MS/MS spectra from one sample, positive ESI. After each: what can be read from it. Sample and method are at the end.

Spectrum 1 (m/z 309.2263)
strong (>30%): 59.0493 [C3H7O+]
medium (5-30%): 230.9955 117.0910 [C6H13O2+] 111.0805 [C7H11O+] 109.1012 [C8H13+] 57.0336 [C3H5O+]
weak (<5%): 291.1554 277.1414 99.0804 95.0856
What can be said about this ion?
Ion formula probably C15H33O6+. Class: Organooxygen compounds. (p = 0.70). Retention 15.0 min.

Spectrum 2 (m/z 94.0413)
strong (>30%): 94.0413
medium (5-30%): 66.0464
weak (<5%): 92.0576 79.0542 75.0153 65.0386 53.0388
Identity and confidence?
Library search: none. No confident formula. Mass differences fit CO to 66.0464. Small ions: 65.0386 C5H5+, 53.0388 C4H5+. Retention 14.9 min.

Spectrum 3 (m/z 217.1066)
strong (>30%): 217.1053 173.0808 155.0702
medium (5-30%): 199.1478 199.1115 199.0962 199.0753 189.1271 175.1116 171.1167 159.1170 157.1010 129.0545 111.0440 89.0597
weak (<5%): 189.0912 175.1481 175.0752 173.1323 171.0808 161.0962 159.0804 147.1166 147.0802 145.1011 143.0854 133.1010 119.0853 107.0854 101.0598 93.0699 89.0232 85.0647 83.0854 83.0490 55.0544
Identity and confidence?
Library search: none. Tentative formulas, best first: C10H17O5+ (52% of fragment height). If right, neutral C10H16O5, [M+H]+. Assuming C10H17O5+: peaks explained: 199.0962 C10H15O4+, 173.0808 C8H13O4+, 155.0702 C8H11O3+, 129.0545 C6H9O3+, 119.0853 C9H11+, 111.0440 C6H7O2+, 101.0598 C5H9O2+, 93.0699 C7H9+, 89.0597 C4H9O2+, 85.0647 C5H9O+, 83.0490 C5H7O+. Mass differences fit H2O to 199.0962. Retention 15.0 min.

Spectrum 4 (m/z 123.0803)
strong (>30%): 123.0803 [C8H11O+ (precursor)] 105.0739 81.0699 [C6H9+ loss of C2H2O]
medium (5-30%): 108.0570 [C7H8O+•] 106.9435 95.0856 [C7H11+ loss of CO] 95.0491 [C6H7O+ loss of C2H4] 67.0543 [C5H7+ loss of C3H4O] 58.0369 57.0530 56.0497
weak (<5%): 108.9589 102.9850 96.0443 93.0701 91.0542 [C7H7+ loss of CH4O] 88.0475 80.0495 79.0542 [C6H7+ loss of C2H4O] 77.9437 57.0700 [C4H9+ loss of C4H2O] 57.0467 55.0544
Annotation?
Ion C8H11O+, likely [M+H]+ of C8H10O; structure open. This scan alone may not settle the call. (p = 0.93). Retention 15.0 min.
Structure candidates for C8H10O [M+H]+, most likely first: 4-Ethylphenol, CCc1ccc(O)cc1 (0.05); 2-Methylbenzyl alcohol, Cc1ccccc1CO (0.04); 2-Ethylphenol, CCc1ccccc1O (0.03); not listed (0.88)

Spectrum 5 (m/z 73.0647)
strong (>30%): 73.0648 [C4H9O+ (precursor)] 55.0544 [C4H7+ loss of H2O]
weak (<5%): 58.0415 53.0388 53.0024
What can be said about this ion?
Ion C4H9O+, likely [M+H]+ of C4H8O; structure open. Class: Organooxygen compounds. (p = 0.95). Retention 14.9 min.
Structure candidates for C4H8O [M+H]+, most likely first: Butanone, CCC(C)=O (0.47); 2-methylpropanal, CC(C)C=O (0.11); not listed (0.42)

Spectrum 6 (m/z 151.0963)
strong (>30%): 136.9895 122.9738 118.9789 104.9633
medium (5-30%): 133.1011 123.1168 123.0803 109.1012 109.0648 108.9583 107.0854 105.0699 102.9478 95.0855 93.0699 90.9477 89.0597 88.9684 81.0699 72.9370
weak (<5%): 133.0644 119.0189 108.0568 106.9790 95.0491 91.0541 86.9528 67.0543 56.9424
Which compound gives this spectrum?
Ion C6H15O4+, likely [M+H]+ of C6H14O4; structure open. Some main peaks are unassigned, so the spectrum may be mixed. Retention 15.0 min.

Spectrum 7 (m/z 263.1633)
strong (>30%): 263.1631 [C16H23O3+ (precursor)] 245.1532 [C16H21O2+ loss of H2O] 245.1166 217.1584 [C15H21O+ loss of CH2O2]
medium (5-30%): 227.1428 [C16H19O+ loss of 2 H2O] 227.1062 221.1168 [C13H17O3+ loss of C3H6] 217.1217 [C14H17O2+ loss of C2H6O] 205.1222 [C13H17O2+ loss of C3H6O] 203.1430 [C14H19O+ loss of C2H4O2] 203.1065 [C13H15O2+ loss of C3H8O] 199.1481 [C15H19+ loss of CH2O2 + H2O] 199.1115 [C14H15O+ loss of C2H8O2] 189.1274 [C13H17O+ loss of C3H6O2] 187.1117 [C13H15O+ loss of C3H8O2] 185.1326 [C14H17+ loss of C2H6O3] 179.1069 [C11H15O2+ loss of C5H8O] 175.1113 [C12H15O+ loss of C4H8O2] 171.1165 [C13H15+ loss of C3H8O3] 163.1113 [C11H15O+] 161.1322 [C12H17+] 161.0961 [C11H13O+] 159.1166 [C12H15+] 157.1009 [C12H13+] 147.1169 [C11H15+] 147.0801 [C10H11O+] 145.1012 [C11H13+] 137.0959 [C9H13O+] 135.0802 [C9H11O+] 133.1010 [C10H13+] 123.0802 [C8H11O+] 121.0647 [C8H9O+] 119.0854 [C9H11+] 107.0854 [C8H11+] 99.0439 [C5H7O2+] 95.0854 [C7H11+]
What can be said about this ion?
Ion C16H23O3+, likely [M+H]+ of C16H22O3; structure open. (p = 0.85). Retention 15.0 min.
Structure candidates for C16H24O4 [M+H-H2O]+, most likely first: CC1CCCC=CC2CC(O)CC2C(O)C=CC(=O)O1 (0.14); not listed (0.86)

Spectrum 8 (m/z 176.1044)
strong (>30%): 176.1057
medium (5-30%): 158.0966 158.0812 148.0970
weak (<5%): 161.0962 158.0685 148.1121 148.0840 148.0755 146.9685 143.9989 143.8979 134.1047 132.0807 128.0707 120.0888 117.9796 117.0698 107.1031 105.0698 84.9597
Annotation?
Ion formula probably C9H15NNaO+. Another ion of the same compound would help confirm this. Retention 14.9 min.

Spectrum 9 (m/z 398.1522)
strong (>30%): 253.0790 [C15H13N2S+]
medium (5-30%): 398.1526 [C21H24N3O3S+ (precursor)] 279.0946 [C17H15N2S+] 172.0968 [C8H14NO3+]
weak (<5%): 221.1071
Annotation?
Likely O=C(O)COCCN1CCN(C2=Nc3ccccc3Sc3ccccc32)CC1 (C21H23N3O3S, [M+H]+). Class: Benzothiazepines. (p = 0.74). Retention 15.1 min.
Structure candidates for C21H23N3O3S [M+H]+, most likely first: O=C(O)COCCN1CCN(C2=Nc3ccccc3Sc3ccccc32)CC1 (0.74); not listed (0.26)

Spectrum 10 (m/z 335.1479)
strong (>30%): 335.1461 [C18H23O6+ (precursor)] 317.1725 275.1274 [C16H19O4+ loss of C2H4O2] 249.1116 [C14H17O4+ loss of C4H6O2] 243.1013 [C15H15O3+ loss of C3H8O3] 235.0963 [C13H15O4+] 217.0861 [C13H13O3+] 207.1019 [C12H15O3+] 192.0779 [C11H12O3+•]
medium (5-30%): 317.2108 317.1351 299.1635 289.1789 275.1631 271.1687 271.1319 [C17H19O3+ loss of CH2O2 + H2O] 260.1036 [C15H16O4+•] 259.0964 [C15H15O4+ loss of C3H8O2] 257.1529 [C17H21O2+ loss of CH2O4] 257.1167 [C16H17O3+ loss of C2H6O3] 247.1322 [C15H19O3+ loss of C3H4O3] 231.1012 [C14H15O3+] 229.1217 [C15H17O2+] 221.1174 [C13H17O3+] 215.1059 [C14H15O2+] 203.1064 [C13H15O2+] 203.0699 [C12H11O3+] 201.0907 [C13H13O2+] 189.0909 [C12H13O2+] 175.0753 [C11H11O2+] 161.0960 [C11H13O+] 137.0958 [C9H13O+] 135.0802 [C9H11O+] 111.0440 [C6H7O2+] 109.0647 [C7H9O+] 95.0854 [C7H11+]
Best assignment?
Ion formula probably C18H23O6+. (p = 0.82). Retention 15.0 min.

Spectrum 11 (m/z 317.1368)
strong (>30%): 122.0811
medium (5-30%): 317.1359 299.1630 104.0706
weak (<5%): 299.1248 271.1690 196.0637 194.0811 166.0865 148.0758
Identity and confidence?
Ion formula probably C16H22NaO5+. The call may need more than this one scan. Some main peaks are unassigned, so the spectrum may be mixed. Retention 14.9 min.

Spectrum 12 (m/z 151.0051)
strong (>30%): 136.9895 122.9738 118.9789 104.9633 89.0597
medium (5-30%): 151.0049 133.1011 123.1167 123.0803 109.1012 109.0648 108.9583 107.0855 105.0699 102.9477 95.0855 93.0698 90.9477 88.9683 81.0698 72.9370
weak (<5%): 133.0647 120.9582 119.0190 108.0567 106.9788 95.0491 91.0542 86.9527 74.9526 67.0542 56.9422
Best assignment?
Reads as inorganic or metal-containing ion. (p = 0.80). Retention 15.0 min.

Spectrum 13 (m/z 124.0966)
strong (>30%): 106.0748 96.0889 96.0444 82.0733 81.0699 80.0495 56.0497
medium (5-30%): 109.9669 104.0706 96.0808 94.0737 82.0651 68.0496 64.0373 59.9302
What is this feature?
Ion formula probably C4H14NO3+. This scan alone may not settle the call. Retention 14.9 min.

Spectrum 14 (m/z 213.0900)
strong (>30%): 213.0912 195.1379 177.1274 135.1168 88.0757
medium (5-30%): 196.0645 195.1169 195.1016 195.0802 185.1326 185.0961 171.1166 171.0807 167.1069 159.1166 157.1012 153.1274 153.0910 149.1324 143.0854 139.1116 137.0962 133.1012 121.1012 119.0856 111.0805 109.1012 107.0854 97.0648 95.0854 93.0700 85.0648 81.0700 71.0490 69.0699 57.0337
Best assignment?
Ion formula probably C14H13O2+. The call may need more than this one scan. Retention 15.0 min.

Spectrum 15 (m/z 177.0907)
strong (>30%): 177.0910 [C11H13O2+ (precursor)] 159.1167
medium (5-30%): 159.0804 [C11H11O+ loss of H2O] 149.1325 149.0959 [C10H13O+ loss of CO] 149.0233 135.1168 135.0803 [C9H11O+ loss of C2H2O] 133.1011 [C10H13+ loss of CO2] 131.0855 [C10H11+ loss of CH2O2] 121.1011 [C9H13+ loss of C2O2] 119.0855 [C9H11+ loss of C2H2O2] 107.0855 [C8H11+ loss of C3H2O2] 95.0855 [C7H11+ loss of C4H2O2] 59.0493 [C3H7O+]
weak (<5%): 159.0442 149.0596 [C9H9O2+ loss of C2H4] 145.0647 [C10H9O+ loss of CH4O] 144.0932 133.0645 [C9H9O+ loss of C2H4O] 121.0647 [C8H9O+ loss of C3H4O] 120.0559 117.0698 [C9H9+ loss of C2H4O2] 109.0648 [C7H9O+ loss of C4H4O] 107.0494 [C7H7O+ loss of C4H6O] 105.0701 [C8H9+ loss of C3H4O2] 97.0649 [C6H9O+ loss of C5H4O] 95.0491 [C6H7O+ loss of C5H6O] 93.0699 [C7H9+ loss of C4H4O2] 91.0542 [C7H7+ loss of C4H6O2] 89.0598 83.0492 81.0698 [C6H9+ loss of C5H4O2] 79.0540 69.0699 [C5H9+] 69.0336 [C4H5O+]
What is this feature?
The ion is C11H13O2+. (p = 1.00). Retention 15.1 min.

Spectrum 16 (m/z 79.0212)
strong (>30%): 79.0212 [C2H7OS+ (precursor)] 63.9978
medium (5-30%): 61.0108 [C2H5S+ loss of H2O]
weak (<5%): 62.9900 62.0186
Annotation?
[M+H]+ of C2H6OS: Dimethyl sulfoxide, C[S+](C)[O-]. (p = 0.90). Retention 15.0 min.
Structure candidates for C2H6OS [M+H]+, most likely first: Dimethyl sulfoxide, C[S+](C)[O-] (0.90); not listed (0.10)

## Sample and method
Instrument: Q Exactive HF
This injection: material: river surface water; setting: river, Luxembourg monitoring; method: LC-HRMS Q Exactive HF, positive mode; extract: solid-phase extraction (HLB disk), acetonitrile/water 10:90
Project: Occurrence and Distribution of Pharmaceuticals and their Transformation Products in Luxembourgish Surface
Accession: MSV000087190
